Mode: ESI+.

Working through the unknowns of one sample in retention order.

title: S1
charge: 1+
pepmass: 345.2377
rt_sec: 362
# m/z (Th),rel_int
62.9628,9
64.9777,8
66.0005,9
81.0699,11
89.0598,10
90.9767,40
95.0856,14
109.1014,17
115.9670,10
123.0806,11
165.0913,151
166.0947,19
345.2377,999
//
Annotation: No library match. Ranked ion formulas (unconfirmed): C17H33N2O5+, score 0.17. By mass alone: 123.0806 C8H11O+, 109.1014 C8H13+, 95.0856 C7H11+, 89.0598 C4H9O2+, 81.0699 C6H9+.

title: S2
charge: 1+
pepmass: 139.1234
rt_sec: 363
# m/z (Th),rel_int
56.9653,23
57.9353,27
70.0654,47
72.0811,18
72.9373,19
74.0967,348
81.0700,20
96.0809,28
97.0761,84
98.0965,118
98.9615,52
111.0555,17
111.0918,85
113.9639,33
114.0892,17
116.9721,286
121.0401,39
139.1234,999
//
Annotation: Tentative composition C8H15N2+. A better scan would help confirm this.
Fragment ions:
- 70.0654 C4H8N+ loss of C4H7N
- 72.0811 C4H10N+ loss of C4H5N
- 74.0967 C4H12N+ loss of C4H3N
- 81.0700 C6H9+ loss of C2H6N2
- 96.0809 C6H10N+ loss of C2H5N
- 97.0761 C5H9N2+ loss of C3H6
- 98.0965 C6H12N+ loss of C2H3N
- 111.0918 C6H11N2+ loss of C2H4
- 139.1234 C8H15N2+ (precursor)

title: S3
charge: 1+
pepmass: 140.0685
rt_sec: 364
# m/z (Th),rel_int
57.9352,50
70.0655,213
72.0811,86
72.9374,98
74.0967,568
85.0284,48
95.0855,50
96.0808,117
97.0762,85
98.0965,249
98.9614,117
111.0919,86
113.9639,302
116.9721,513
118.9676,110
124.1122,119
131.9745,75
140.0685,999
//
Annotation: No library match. Formula: undetermined. By mass alone: 72.0811 C4H10N+, 70.0655 C4H8N+.

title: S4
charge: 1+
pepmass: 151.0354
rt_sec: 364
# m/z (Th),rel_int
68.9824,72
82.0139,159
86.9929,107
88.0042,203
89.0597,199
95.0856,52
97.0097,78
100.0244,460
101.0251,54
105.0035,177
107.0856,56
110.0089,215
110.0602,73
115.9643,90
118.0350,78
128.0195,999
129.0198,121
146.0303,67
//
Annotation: Likely magnesium adduct ion: MgC5H7N2O2+. A better scan would help confirm this.

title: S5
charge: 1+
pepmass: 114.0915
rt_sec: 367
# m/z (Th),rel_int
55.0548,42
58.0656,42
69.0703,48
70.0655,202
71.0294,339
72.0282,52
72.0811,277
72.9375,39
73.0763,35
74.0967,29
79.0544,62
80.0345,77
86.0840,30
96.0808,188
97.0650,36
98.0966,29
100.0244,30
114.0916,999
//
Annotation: The ion is C6H12NO+.
Fragment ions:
- 55.0548 C4H7+ loss of C2H5NO
- 58.0656 C3H8N+ loss of C3H4O
- 69.0703 C5H9+ loss of CH3NO
- 70.0655 C4H8N+ loss of C2H4O
- 72.0811 C4H10N+ loss of C2H2O
- 79.0544 C6H7+ loss of H2O + NH3
- 96.0808 C6H10N+ loss of H2O
- 97.0650 C6H9O+ loss of NH3
- 114.0916 C6H12NO+ (precursor)

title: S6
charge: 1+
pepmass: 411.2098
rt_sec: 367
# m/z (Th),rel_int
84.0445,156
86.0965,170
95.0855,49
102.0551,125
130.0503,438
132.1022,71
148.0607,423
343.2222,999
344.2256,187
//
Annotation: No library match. Formula: undetermined. By mass alone: 148.0607 C5H10NO4+, 132.1022 C6H14NO2+, 130.0503 C5H8NO3+, 102.0551 C4H8NO2+, 86.0965 C5H12N+, 84.0445 C4H6NO+.

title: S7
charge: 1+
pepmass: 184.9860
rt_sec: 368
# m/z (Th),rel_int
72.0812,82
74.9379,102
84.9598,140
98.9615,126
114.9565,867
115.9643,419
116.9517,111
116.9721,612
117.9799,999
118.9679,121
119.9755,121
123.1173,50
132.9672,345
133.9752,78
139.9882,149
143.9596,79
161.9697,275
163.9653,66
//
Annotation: Reads as inorganic or metal-containing ion. A better scan would help confirm this.

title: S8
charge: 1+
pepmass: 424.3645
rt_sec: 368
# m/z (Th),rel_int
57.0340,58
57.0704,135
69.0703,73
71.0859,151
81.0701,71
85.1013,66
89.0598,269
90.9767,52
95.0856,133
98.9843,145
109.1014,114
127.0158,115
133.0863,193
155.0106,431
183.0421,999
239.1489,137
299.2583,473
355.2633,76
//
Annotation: The ion is C22H50NO6+. Much of the strong signal is not assigned to this ion.

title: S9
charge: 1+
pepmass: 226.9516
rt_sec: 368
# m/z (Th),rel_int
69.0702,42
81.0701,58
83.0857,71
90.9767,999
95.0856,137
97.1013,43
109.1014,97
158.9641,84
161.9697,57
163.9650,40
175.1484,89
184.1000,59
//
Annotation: Likely salt cluster ion: C3HO4F3Na3+.

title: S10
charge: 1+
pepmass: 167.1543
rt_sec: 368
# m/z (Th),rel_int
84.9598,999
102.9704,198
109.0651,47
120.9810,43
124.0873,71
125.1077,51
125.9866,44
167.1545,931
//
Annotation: Tentative composition C10H19N2+. This spectrum alone may not be enough to confirm it. Much of the strong signal is not assigned to this ion.

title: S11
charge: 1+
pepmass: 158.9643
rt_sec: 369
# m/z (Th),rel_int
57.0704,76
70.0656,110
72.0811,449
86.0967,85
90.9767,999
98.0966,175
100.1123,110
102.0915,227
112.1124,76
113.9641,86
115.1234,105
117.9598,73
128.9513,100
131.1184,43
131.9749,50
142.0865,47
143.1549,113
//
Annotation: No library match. Formula: undetermined.

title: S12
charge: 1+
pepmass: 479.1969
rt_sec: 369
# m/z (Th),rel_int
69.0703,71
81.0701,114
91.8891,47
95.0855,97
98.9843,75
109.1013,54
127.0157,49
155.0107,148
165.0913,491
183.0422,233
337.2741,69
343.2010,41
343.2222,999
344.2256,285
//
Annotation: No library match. Formula: undetermined. By mass alone: 165.0913 C10H13O2+, 109.1013 C8H13+, 95.0855 C7H11+, 81.0701 C6H9+, 69.0703 C5H9+.

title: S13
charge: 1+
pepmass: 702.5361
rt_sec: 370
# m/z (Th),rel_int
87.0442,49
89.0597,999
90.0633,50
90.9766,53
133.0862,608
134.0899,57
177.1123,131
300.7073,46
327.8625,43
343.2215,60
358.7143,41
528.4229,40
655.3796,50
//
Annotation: Tentative composition C35H76NO12+.
Ranked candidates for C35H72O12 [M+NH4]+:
- CCCCCCCCCCCCCOCCOCCOCCOCCOCCOCCOCCOCCOCCOCCOCCO: 0.41
- not listed: 0.59
Fragment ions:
- 87.0442 C4H7O2+
- 89.0597 C4H9O2+
- 133.0862 C6H13O3+
- 177.1123 C8H17O4+

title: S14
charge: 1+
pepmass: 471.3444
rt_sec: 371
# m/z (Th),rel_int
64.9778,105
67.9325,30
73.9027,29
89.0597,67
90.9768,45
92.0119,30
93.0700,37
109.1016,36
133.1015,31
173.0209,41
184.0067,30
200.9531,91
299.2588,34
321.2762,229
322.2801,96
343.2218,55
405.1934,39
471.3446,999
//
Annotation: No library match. Formula: undetermined. By mass alone: 133.1015 C10H13+, 109.1016 C8H13+, 93.0700 C7H9+, 89.0597 C4H9O2+.

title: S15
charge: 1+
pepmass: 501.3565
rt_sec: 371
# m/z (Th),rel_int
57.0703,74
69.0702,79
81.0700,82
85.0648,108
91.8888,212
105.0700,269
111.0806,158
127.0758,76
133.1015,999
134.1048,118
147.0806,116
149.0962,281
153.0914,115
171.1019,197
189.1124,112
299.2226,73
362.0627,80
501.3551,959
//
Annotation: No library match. Ranked ion formulas (unconfirmed): C31H49O5+, score 0.22. By mass alone: 171.1019 C9H15O3+, 153.0914 C9H13O2+, 149.0962 C10H13O+, 133.1015 C10H13+, 127.0758 C7H11O2+, 111.0806 C7H11O+, 105.0700 C8H9+, 85.0648 C5H9O+, 81.0700 C6H9+, 69.0702 C5H9+, 57.0703 C4H9+.

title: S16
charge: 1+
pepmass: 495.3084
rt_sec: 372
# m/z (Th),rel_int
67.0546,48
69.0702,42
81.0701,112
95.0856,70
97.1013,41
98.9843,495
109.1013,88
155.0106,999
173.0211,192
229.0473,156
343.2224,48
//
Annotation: Ion C24H48O8P+, likely [M+H]+ of C24H47O8P; structure open. Class: Glycerophospholipids.
Fragment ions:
- 67.0546 C5H7+
- 69.0702 C5H9+
- 81.0701 C6H9+
- 95.0856 C7H11+
- 97.1013 C7H13+
- 98.9843 H4O4P+
- 109.1013 C8H13+
- 155.0106 C3H8O5P+
- 173.0211 C3H10O6P+
- 229.0473 C6H14O7P+

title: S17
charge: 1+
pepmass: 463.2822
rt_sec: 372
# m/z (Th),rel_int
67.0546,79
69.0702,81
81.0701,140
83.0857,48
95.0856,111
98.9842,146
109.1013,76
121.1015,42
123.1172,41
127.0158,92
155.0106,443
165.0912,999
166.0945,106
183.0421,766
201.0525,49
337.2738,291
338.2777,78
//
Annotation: Tentatively CCCCCC=CCC=CCCCCCCCC(=O)OCC(O)COP(=O)(O)OCC or a related isomer (C23H43O7P, [M+H]+). A better scan would help confirm this.
Ranked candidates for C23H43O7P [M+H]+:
- CCCCCC=CCC=CCCCCCCCC(=O)OCC(O)COP(=O)(O)OCC: 0.55
- not listed: 0.45
Fragment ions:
- 67.0546 C5H7+
- 69.0702 C5H9+
- 81.0701 C6H9+
- 83.0857 C6H11+
- 95.0856 C7H11+
- 98.9842 H4O4P+
- 109.1013 C8H13+
- 121.1015 C9H13+
- 123.1172 C9H15+
- 127.0158 C2H8O4P+
- 155.0106 C3H8O5P+
- 165.0912 C10H13O2+
- 183.0421 C5H12O5P+
- 201.0525 C5H14O6P+
- 337.2738 C21H37O3+ loss of C2H7O4P

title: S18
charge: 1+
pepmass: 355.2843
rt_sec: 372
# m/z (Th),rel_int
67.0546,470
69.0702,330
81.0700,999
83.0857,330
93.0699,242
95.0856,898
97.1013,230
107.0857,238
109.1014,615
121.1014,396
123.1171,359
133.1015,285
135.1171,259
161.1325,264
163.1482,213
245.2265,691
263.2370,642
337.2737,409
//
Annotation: Ion C21H39O4+, likely [M+H]+ of C21H38O4; structure open.
Fragment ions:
- 67.0546 C5H7+
- 69.0702 C5H9+
- 81.0700 C6H9+
- 83.0857 C6H11+
- 93.0699 C7H9+
- 95.0856 C7H11+
- 97.1013 C7H13+
- 107.0857 C8H11+
- 109.1014 C8H13+
- 121.1014 C9H13+
- 123.1171 C9H15+
- 133.1015 C10H13+
- 135.1171 C10H15+
- 161.1325 C12H17+ loss of C9H22O4
- 163.1482 C12H19+ loss of C9H20O4
- 245.2265 C18H29+ loss of C3H10O4
- 263.2370 C18H31O+ loss of C3H8O3
- 337.2737 C21H37O3+ loss of H2O

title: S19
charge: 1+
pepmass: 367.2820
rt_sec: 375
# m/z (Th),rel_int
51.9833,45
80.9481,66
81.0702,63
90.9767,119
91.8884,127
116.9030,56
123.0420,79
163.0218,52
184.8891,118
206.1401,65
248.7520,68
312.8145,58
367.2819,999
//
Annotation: Tentative composition C20H40NaO4+. This ion alone may not settle the call.

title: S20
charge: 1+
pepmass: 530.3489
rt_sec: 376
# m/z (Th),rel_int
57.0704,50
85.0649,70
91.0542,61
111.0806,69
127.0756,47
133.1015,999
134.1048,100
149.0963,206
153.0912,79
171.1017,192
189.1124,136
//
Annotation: Ion C31H48NO6+, likely [M+NH4]+ of C31H44O6; structure open.
Fragment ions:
- 57.0704 C4H9+
- 85.0649 C5H9O+
- 91.0542 C7H7+
- 111.0806 C7H11O+
- 127.0756 C7H11O2+
- 133.1015 C10H13+
- 149.0963 C10H13O+
- 153.0912 C9H13O2+
- 171.1017 C9H15O3+
- 189.1124 C9H17O4+

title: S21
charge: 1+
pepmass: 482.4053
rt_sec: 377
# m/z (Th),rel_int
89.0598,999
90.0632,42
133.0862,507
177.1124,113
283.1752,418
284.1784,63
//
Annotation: Ion C25H56NO7+, likely [M+NH4]+ of C25H52O7; structure open. Class: Organooxygen compounds.
Ranked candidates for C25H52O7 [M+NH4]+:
- CCCCCCCCCCCCCOCCOCCOCCOCCOCCOCCO: 0.27
- CCCCCCCCCCCC(C)OCCOCCOCCOCCOCCOCCO (in silico): 0.08
- not listed: 0.65
Fragment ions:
- 283.1752 C12H27O7+ loss of C13H29N

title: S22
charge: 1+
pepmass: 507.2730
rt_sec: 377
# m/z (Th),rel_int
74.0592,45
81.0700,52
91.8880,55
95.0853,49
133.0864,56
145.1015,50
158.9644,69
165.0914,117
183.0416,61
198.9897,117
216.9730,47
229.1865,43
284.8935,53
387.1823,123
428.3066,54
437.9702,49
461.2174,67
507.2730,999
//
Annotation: Tentative composition C29H40NaO6+. This ion alone may not settle the call.

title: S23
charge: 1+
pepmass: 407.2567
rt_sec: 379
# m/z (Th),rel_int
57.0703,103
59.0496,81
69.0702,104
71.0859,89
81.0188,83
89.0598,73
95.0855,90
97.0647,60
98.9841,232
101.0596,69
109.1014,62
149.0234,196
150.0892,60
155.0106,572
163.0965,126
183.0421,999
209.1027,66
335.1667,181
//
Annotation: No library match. Ranked ion formulas (unconfirmed): C20H40O6P+, score 0.34. By mass alone: 109.1014 C8H13+, 101.0596 C5H9O2+, 97.0647 C6H9O+, 95.0855 C7H11+, 89.0598 C4H9O2+, 71.0859 C5H11+, 69.0702 C5H9+, 59.0496 C3H7O+, 57.0703 C4H9+.

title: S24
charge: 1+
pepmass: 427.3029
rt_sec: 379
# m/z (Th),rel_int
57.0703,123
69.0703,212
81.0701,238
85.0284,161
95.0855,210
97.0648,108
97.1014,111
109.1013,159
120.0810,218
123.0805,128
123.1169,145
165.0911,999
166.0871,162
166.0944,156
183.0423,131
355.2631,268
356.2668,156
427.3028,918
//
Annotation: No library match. Formula: undetermined. By mass alone: 166.0871 C9H12NO2+, 123.1169 C9H15+, 123.0805 C8H11O+, 120.0810 C8H10N+, 109.1013 C8H13+, 97.1014 C7H13+, 97.0648 C6H9O+, 95.0855 C7H11+, 85.0284 C4H5O2+, 81.0701 C6H9+, 69.0703 C5H9+, 57.0703 C4H9+.

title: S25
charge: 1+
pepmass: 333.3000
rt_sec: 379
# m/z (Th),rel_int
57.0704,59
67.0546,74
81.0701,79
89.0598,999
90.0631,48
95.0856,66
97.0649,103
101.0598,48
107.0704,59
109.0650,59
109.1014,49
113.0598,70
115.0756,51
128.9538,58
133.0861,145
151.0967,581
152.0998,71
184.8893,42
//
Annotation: Tentatively 2-[2-(2-tridecoxyethoxy)ethoxy]ethanol, CCCCCCCCCCCCCOCCOCCOCCO or a related isomer (C19H40O4, [M+H]+).
Ranked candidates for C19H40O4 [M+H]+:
- 2-[2-(2-tridecoxyethoxy)ethoxy]ethanol, CCCCCCCCCCCCCOCCOCCOCCO: 0.66
- not listed: 0.34
Fragment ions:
- 57.0704 C4H9+
- 67.0546 C5H7+
- 81.0701 C6H9+
- 95.0856 C7H11+
- 97.0649 C6H9O+
- 101.0598 C5H9O2+
- 107.0704 C4H11O3+
- 109.0650 C7H9O+
- 109.1014 C8H13+
- 113.0598 C6H9O2+
- 115.0756 C6H11O2+
- 151.0967 C6H15O4+ loss of C13H26
